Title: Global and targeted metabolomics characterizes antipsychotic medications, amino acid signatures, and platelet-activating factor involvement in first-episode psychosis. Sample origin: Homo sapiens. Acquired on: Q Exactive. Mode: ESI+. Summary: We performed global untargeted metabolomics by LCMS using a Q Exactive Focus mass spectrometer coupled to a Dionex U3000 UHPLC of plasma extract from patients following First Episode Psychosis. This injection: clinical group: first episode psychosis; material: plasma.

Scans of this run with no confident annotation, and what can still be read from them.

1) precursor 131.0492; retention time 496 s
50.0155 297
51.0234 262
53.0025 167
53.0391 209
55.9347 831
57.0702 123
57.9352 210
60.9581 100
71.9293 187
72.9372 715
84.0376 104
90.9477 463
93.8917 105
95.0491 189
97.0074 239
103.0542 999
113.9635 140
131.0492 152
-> Best ion formula, uncertain: C9H7O+.

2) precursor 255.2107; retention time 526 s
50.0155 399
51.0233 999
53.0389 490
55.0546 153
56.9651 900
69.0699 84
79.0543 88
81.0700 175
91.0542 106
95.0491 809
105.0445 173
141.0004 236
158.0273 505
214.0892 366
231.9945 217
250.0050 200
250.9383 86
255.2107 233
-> Ion formula C19H27+; adduct and structure open. Another ion of the same compound would help confirm this. Some main peaks are unassigned, so the spectrum may be mixed.

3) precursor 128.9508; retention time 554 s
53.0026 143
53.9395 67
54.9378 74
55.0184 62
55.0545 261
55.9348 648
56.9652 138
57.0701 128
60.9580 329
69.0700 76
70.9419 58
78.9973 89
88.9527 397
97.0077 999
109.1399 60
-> Reads as iron adduct ion (FeC2H3NO2+). Confidence 0.97.

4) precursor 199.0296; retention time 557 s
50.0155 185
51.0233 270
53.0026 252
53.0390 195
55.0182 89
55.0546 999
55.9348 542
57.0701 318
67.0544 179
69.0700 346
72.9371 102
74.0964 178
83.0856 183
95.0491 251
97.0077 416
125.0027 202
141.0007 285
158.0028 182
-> Formula: undetermined. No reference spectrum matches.

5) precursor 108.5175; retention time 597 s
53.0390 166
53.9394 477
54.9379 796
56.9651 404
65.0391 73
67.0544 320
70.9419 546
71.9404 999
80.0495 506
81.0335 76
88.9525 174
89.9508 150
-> Likely inorganic or metal-containing ion. Confidence 0.80.

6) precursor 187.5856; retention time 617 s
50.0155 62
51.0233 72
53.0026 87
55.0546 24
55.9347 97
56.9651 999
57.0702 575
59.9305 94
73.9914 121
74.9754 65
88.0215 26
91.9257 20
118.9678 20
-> Formula: undetermined. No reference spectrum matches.

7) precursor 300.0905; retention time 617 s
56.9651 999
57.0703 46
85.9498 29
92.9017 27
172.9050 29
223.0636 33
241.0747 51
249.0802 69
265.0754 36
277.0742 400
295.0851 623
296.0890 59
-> Reads as calcium adduct ion (CaC15H18NO3+). Confidence 0.59.

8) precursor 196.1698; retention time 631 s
51.0234 17 C4H3+ loss of C8H19NO
53.0024 23 C3HO+ loss of C9H21N
55.0181 19 C3H3O+ loss of C9H19N
55.0546 176 C4H7+ loss of C8H15NO
67.0545 136 C5H7+ loss of C7H15NO
69.0701 90 C5H9+ loss of C7H13NO
70.0652 24 C4H8N+ loss of C8H14O
79.0542 26 C6H7+ loss of C6H15NO
81.0699 128 C6H9+ loss of C6H13NO
83.0855 24 C6H11+ loss of C6H11NO
84.0445 58 C4H6NO+ loss of C8H16
91.0542 16 C7H7+ loss of C5H15NO
91.9238 16
93.0698 26 C7H9+ loss of C5H13NO
95.0495 17 C6H7O+ loss of C6H15N
95.0857 92 C7H11+ loss of C5H11NO
98.0599 16 C5H8NO+ loss of C7H14
196.1699 999 C12H22NO+ precursor
-> C12H22NO+; most likely C12H21NO as [M+H]+. No structure assigned. Confidence 0.74.
Chance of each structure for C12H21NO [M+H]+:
- 5-[(E)-oct-1-enyl]pyrrolidin-2-one, CCCCCCC=CC1CCC(=O)N1: 0.16
- other: 0.84

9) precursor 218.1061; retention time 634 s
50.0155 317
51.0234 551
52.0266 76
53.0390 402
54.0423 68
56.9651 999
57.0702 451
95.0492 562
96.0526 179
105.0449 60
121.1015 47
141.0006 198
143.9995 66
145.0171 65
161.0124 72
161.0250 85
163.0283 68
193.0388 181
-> Small ions: 95.0492 C6H7O+, 57.0702 C4H9+, 53.0390 C4H5+, 51.0234 C4H3+. Formula: undetermined. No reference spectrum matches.

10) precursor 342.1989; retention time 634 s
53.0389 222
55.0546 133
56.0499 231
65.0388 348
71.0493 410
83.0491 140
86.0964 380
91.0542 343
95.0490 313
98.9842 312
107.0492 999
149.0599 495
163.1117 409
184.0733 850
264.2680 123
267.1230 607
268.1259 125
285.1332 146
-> Small ions: 107.0492 C7H7O+, 95.0490 C6H7O+, 91.0542 C7H7+, 86.0964 C5H12N+, 83.0491 C5H7O+, 71.0493 C4H7O+, 65.0388 C5H5+, 56.0499 C3H6N+, 55.0546 C4H7+, 53.0389 C4H5+. Formula: undetermined. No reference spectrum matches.

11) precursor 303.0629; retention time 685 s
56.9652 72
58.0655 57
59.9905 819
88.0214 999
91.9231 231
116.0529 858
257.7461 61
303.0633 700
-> Small ions: 58.0655 C3H8N+. Formula candidates: C15H15N2OS2+, score 0.10. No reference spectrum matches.

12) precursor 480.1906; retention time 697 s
55.0546 95 C4H7+
56.0498 158
57.0702 85 C4H9+
58.0654 75
60.0811 324
71.0730 496
83.0492 29
86.0964 629
98.9842 326 H4O4P+
104.1070 999
124.9999 182 C2H6O4P+
181.0255 164 C5H10O5P+
184.0735 262 C5H15NO4P+
240.0996 93 C8H19NO5P+
339.2896 35
351.0378 79
407.1036 165 C16H25O8P2+ loss of C4H11N
463.1628 138 C20H33O8P2+ loss of NH3
-> Best ion formula, uncertain: C20H36NO8P2+. Another ion of the same compound would help confirm this. Confidence 0.81.

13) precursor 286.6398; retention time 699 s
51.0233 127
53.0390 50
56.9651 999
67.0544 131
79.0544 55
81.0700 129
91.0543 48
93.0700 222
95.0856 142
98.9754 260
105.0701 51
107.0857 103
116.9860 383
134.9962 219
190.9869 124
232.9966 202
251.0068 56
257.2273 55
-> Small ions: 81.0700 C6H9+, 79.0544 C6H7+, 67.0544 C5H7+, 51.0233 C4H3+. Formula: undetermined. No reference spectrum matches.

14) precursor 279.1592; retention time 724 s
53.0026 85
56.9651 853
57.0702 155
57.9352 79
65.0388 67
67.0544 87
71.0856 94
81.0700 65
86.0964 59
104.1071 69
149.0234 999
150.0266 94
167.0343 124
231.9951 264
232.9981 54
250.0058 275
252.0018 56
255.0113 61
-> Tentatively MEHP, CCCCC(CC)COC(=O)c1ccccc1C(=O)O or a related isomer (C16H22O4, [M+H]+). Some main peaks are unassigned, so the spectrum may be mixed.

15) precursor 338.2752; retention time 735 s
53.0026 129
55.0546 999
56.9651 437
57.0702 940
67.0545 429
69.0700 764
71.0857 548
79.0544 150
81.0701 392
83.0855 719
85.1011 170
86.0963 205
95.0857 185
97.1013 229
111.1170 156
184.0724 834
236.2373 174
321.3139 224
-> Small ions: 111.1170 C8H15+, 97.1013 C7H13+, 95.0857 C7H11+, 86.0963 C5H12N+, 85.1011 C6H13+, 83.0855 C6H11+, 81.0701 C6H9+, 79.0544 C6H7+, 71.0857 C5H11+, 69.0700 C5H9+, 67.0545 C5H7+, 57.0702 C4H9+, 55.0546 C4H7+. Formula: undetermined. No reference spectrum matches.
